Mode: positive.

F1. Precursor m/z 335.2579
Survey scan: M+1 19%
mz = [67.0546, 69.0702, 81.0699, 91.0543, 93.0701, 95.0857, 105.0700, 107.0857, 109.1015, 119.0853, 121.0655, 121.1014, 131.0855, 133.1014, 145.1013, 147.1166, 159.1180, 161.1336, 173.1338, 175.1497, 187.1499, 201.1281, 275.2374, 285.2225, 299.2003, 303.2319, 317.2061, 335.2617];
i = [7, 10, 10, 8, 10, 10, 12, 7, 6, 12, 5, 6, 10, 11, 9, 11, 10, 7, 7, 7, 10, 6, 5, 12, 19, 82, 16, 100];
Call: Mass differences fit CH4O to 303.2319. Formula candidates: C21H35O3+ (score 0.71, explains 72%). Under C21H35O3+: peaks explained: 303.2319 C20H31O2+, 285.2225 C20H29O+, 275.2374 C19H31O+, 147.1166 C11H15+, 145.1013 C11H13+, 133.1014 C10H13+, 131.0855 C10H11+, 121.1014 C9H13+, 121.0655 C8H9O+, 119.0853 C9H11+, 109.1015 C8H13+, 107.0857 C8H11+, 105.0700 C8H9+, 95.0857 C7H11+, 93.0701 C7H9+, 91.0543 C7H7+, 81.0699 C6H9+, 69.0702 C5H9+, 67.0546 C5H7+. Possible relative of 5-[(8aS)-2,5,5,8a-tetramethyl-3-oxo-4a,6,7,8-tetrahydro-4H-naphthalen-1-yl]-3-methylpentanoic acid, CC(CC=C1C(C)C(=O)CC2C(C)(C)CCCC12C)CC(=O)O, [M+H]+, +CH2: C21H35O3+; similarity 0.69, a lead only. RT = 12.5 min Energy setting: 32.

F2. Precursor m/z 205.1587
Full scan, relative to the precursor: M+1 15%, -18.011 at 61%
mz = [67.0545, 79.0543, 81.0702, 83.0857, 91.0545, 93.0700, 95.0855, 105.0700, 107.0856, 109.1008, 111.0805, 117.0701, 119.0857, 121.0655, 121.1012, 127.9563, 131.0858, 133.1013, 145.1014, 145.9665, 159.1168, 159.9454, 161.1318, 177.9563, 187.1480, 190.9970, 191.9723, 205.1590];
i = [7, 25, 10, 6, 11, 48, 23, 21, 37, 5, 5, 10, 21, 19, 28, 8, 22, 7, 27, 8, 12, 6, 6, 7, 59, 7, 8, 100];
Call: A weak lead: FA 14:3, C14H22O2, [M+H-H2O]+. Confidence 0.50. RT = 12.5 min Energy setting: 32.
Fragment ions: 67.0545 = C5H7+; 79.0543 = C6H7+; 81.0702 = C6H9+; 83.0857 = C6H11+; 91.0545 = C7H7+; 93.0700 = C7H9+; 95.0855 = C7H11+; 105.0700 = C8H9+; 107.0856 = C8H11+ loss of C6H10O; 109.1008 = C8H13+ loss of C6H8O; 111.0805 = C7H11O+ loss of C7H10; 117.0701 = C9H9+ loss of C5H12O; 119.0857 = C9H11+ loss of C5H10O; 121.0655 = C8H9O+ loss of C6H12; 121.1012 = C9H13+ loss of C5H8O; 131.0858 = C10H11+ loss of C4H10O; 133.1013 = C10H13+ loss of C4H8O; 145.1014 = C11H13+ loss of C3H8O; 159.1168 = C12H15+ loss of C2H6O; 161.1318 = C12H17+ loss of C2H4O; 187.1480 = C14H19+ loss of H2O; 205.1590 = precursor

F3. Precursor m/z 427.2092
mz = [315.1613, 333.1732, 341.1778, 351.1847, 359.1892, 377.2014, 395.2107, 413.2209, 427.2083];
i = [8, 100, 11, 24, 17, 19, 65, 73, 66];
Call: Tentative composition C23H32NaO6+. This scan alone may not settle the call. Much of the strong signal is not assigned to this ion. The spectrum may be mixed. RT = 12.5 min Energy setting: 32.

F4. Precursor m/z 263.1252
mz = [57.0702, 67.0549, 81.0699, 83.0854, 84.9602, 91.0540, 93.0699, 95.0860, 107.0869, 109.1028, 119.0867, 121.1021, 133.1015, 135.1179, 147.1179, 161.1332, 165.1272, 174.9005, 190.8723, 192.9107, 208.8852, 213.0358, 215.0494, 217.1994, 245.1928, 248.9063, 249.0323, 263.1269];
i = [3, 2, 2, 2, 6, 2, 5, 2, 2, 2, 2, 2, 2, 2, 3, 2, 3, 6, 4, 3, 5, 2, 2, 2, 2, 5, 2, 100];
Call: Likely inorganic or metal-containing ion. This scan alone may not settle the call. Confidence 0.78. The spectrum may be mixed. RT = 12.5 min Energy setting: 32.

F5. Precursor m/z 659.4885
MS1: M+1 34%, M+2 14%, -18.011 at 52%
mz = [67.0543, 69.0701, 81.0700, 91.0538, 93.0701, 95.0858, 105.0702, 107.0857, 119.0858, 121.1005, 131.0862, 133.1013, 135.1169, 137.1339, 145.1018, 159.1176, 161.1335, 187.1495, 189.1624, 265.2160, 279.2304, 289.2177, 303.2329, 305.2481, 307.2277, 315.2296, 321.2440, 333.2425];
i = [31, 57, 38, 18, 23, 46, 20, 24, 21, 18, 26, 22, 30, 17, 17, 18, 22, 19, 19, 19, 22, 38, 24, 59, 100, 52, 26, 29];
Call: Small ions: 145.1018 C11H13+, 135.1169 C10H15+, 133.1013 C10H13+, 131.0862 C10H11+, 119.0858 C9H11+, 107.0857 C8H11+, 105.0702 C8H9+, 95.0858 C7H11+, 93.0701 C7H9+, 91.0538 C7H7+, 81.0700 C6H9+, 69.0701 C5H9+, 67.0543 C5H7+. Commonly read as 91.0538 (benzyl or tropylium), though other structures fit. RT = 12.5 min Energy setting: 32.

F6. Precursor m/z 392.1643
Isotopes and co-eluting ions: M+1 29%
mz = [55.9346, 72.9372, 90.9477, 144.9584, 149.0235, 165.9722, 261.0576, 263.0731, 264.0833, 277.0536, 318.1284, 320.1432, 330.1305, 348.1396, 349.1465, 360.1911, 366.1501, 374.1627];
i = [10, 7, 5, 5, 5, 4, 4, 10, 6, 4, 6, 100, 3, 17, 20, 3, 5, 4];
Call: Formula candidates: C19H26N3O4S+ (score 0.12, explains 67%). RT = 12.5 min Energy setting: 32.

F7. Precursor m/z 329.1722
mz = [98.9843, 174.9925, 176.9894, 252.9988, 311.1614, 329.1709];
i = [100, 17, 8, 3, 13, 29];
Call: Formula candidates: C13H30O7P+ (score 0.65, explains 70%); C18H26NaO4+ (score 0.14, explains 58%). The first would be C13H29O7P as [M+H]+. Under C13H30O7P+: assigned ions: 311.1614 C13H28O6P+, 98.9843 H4O4P+. The spectrum may be mixed. RT = 12.5 min Energy setting: 32.

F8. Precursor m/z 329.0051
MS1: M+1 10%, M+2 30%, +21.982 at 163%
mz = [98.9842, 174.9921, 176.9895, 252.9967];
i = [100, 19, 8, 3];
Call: Tentative composition C9H19Cl3O4P+. What was isolated is the M+2 isotope of that ion. Confidence 0.78. RT = 12.5 min Energy setting: 32.

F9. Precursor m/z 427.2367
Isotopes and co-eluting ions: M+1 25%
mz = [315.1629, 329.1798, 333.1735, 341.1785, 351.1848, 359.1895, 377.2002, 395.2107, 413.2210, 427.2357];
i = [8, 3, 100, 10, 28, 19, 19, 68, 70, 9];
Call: Mass differences fit CH4O to 395.2107. Formula candidates: C19H41O6P2+ (score 0.83, explains 94%). The first would be C19H40O6P2 as [M+H]+. Under C19H41O6P2+: main product ions: 413.2210 C18H39O6P2+, 395.2107 C18H37O5P2+, 377.2002 C18H35O4P2+, 359.1895 C18H33O3P2+, 351.1848 C16H33O4P2+, 333.1735 C16H31O3P2+. RT = 12.5 min Energy setting: 32.

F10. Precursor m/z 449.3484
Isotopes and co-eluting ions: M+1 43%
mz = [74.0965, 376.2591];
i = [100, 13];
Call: Formula candidates: C25H45N4O3+ (score 0.79, explains 80%). The first would be C25H44N4O3 as [M+H]+. Under C25H45N4O3+: peaks explained: 376.2591 C21H34N3O3+, 74.0965 C4H12N+. RT = 12.5 min Energy setting: 32.

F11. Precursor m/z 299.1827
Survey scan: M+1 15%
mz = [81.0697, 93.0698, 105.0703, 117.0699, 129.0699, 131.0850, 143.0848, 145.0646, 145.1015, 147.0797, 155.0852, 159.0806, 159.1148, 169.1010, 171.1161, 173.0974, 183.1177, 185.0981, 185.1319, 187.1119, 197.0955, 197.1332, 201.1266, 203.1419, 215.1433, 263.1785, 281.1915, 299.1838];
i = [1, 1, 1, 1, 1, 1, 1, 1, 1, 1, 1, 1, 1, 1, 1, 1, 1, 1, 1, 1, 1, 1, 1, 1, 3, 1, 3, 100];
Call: Tentative composition C20H25O2+. What was isolated is the M+2 isotope of that ion. Confidence 0.58. RT = 12.5 min Energy setting: 32.

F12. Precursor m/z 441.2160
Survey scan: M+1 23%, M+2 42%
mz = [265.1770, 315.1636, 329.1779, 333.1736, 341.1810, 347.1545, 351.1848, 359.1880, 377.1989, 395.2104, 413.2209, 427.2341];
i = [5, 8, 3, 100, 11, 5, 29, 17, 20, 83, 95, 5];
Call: Mass differences fit CO to 413.2209, CH2O2 to 395.2104. Formula candidates: C20H33N4O5S+ (score 0.16, explains 85%). RT = 12.5 min Energy setting: 32.

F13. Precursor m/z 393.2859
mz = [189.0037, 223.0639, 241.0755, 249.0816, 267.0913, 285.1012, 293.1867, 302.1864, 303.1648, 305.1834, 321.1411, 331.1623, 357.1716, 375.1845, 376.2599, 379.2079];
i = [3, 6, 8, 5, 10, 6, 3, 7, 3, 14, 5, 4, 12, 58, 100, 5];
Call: [M+NH4]+ of C21H33N3O3; best candidate, uncertain: CC(C)(C)C(=O)Nc1cc(NC(=O)C(C)(C)C)cc(NC(=O)C(C)(C)C)c1. This scan alone may not settle the call. Confidence 0.61. The spectrum may be mixed. RT = 12.5 min Energy setting: 32.
Fragment ions: 376.2599 = C21H34N3O3+ loss of NH3
Candidates for C21H33N3O3 [M+NH4]+, with the chance of each: 0.61 CC(C)(C)C(=O)Nc1cc(NC(=O)C(C)(C)C)cc(NC(=O)C(C)(C)C)c1; 0.04 N-[3,5-bis(2-methylbutanoylamino)phenyl]-2-methylbutanamide, CCC(C)C(=O)Nc1cc(NC(=O)C(C)CC)cc(NC(=O)C(C)CC)c1; 0.35 not listed

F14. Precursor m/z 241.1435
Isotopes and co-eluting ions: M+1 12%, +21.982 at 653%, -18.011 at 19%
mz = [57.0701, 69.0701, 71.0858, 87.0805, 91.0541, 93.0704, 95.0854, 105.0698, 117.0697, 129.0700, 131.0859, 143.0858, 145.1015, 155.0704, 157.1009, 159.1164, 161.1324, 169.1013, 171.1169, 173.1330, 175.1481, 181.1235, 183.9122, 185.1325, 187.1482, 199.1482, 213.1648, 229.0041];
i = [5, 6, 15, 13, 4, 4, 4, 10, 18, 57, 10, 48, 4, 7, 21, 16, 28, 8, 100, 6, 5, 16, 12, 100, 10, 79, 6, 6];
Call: Tentative composition C13H21O4+. This spectrum alone may not be enough to confirm it. RT = 12.5 min Energy setting: 32.

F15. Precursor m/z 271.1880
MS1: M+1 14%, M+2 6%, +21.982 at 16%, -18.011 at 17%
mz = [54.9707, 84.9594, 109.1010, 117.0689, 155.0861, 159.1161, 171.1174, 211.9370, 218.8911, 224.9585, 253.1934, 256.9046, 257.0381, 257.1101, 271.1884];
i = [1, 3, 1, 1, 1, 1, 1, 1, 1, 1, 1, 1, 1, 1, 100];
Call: Tentative composition C19H25O+. What was isolated is the M+2 isotope of that ion. RT = 12.5 min Energy setting: 32.

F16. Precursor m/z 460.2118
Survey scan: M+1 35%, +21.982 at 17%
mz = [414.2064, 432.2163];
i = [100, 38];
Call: Mass differences fit CO to 432.2163, CH2O2 to 414.2064. Formula candidates: C28H30NO5+ (score 0.90, explains 82%). The first would be C28H29NO5 as [M+H]+. Under C28H30NO5+: peaks explained: 432.2163 C27H30NO4+, 414.2064 C27H28NO3+. RT = 12.5 min Energy setting: 32.

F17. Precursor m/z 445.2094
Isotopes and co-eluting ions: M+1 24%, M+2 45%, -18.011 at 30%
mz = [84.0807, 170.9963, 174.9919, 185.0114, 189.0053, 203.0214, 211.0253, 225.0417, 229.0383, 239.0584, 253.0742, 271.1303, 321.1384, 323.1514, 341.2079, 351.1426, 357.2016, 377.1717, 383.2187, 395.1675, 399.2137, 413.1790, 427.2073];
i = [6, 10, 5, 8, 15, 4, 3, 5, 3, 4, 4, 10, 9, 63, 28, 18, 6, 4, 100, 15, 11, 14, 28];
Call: Small ions: 84.0807 C5H10N+. Formula candidates: C21H34ClN2O6+ (score 0.19, explains 66%). RT = 12.5 min Energy setting: 32.

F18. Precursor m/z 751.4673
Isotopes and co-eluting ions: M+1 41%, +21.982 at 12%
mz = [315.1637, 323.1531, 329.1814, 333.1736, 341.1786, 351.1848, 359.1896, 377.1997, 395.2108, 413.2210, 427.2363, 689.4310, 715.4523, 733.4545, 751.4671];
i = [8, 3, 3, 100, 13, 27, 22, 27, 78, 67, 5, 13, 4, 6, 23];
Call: Formula candidates: C38H73O10P2+ (score 0.88, explains 96%). The first would be C38H72O10P2 as [M+H]+. Under C38H73O10P2+: fragment formulas: 733.4545 C38H71O9P2+, 689.4310 C36H67O8P2+, 427.2363 C19H41O6P2+, 413.2210 C18H39O6P2+, 395.2108 C18H37O5P2+, 377.1997 C18H35O4P2+, 359.1896 C18H33O3P2+, 351.1848 C16H33O4P2+, 333.1736 C16H31O3P2+. RT = 12.5 min Energy setting: 32.

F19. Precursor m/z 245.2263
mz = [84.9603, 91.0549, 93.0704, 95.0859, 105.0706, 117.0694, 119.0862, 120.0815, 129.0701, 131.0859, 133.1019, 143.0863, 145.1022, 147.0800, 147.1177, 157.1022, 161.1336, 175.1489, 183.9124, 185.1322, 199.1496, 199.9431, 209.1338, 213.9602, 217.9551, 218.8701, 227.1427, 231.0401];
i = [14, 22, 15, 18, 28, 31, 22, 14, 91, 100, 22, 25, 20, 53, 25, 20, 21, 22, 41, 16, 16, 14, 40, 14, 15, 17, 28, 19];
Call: Small ions: 133.1019 C10H13+, 131.0859 C10H11+, 119.0862 C9H11+, 117.0694 C9H9+, 95.0859 C7H11+, 93.0704 C7H9+, 91.0549 C7H7+. Commonly read as 91.0549 (benzyl or tropylium), though other structures fit. The spectrum may be mixed. RT = 12.4 min Energy setting: 32.

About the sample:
Sample origin: Homo sapiens
Mass spectrometer: Thermo Q Exactive HF-X Orbitrap
Birth outcome: Live birth
Clinical group: normal semen quality
Material: seminal plasma
This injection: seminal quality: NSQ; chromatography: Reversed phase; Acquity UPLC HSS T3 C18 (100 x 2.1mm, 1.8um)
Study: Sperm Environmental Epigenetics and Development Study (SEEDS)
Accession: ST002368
